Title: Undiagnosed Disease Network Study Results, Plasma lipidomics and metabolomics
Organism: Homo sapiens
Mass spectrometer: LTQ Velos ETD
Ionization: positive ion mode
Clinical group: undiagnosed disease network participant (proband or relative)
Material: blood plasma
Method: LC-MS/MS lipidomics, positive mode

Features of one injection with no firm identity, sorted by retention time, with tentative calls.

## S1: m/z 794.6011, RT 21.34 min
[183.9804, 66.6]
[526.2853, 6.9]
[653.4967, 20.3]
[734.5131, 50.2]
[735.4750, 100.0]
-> Tentative composition C46H85NO7P+. This scan alone may not settle the call. Much of the strong signal is not assigned to this ion.

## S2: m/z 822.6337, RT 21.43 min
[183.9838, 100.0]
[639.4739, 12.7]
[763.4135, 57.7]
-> Tentative composition C48H89NO7P+. This scan alone may not settle the call. Much of the strong signal is not assigned to this ion.

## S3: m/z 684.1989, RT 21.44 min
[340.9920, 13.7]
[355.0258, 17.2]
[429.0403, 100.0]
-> Likely siloxane background ion. This scan alone may not settle the call. Estimated probability 0.93.

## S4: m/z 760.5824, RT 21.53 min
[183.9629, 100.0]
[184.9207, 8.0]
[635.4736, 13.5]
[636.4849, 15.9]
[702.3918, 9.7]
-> Tentative composition C42H83NO8P+. This scan alone may not settle the call. Estimated probability 0.65.

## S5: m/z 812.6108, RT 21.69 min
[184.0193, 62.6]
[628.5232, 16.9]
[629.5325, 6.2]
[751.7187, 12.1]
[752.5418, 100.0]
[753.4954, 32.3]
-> Tentative composition C46H87NO8P+. This scan alone may not settle the call.

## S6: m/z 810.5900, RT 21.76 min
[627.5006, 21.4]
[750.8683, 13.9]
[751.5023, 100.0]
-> Tentative composition C44H86NNaO8P+. This scan alone may not settle the call. Much of the strong signal is not assigned to this ion.

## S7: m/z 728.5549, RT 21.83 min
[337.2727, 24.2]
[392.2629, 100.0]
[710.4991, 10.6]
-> Tentative composition C41H79NO7P+.

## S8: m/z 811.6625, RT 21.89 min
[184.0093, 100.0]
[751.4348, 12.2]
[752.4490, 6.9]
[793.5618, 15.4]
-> Tentative composition C47H92N2O6P+. This scan alone may not settle the call. Much of the strong signal is not assigned to this ion.
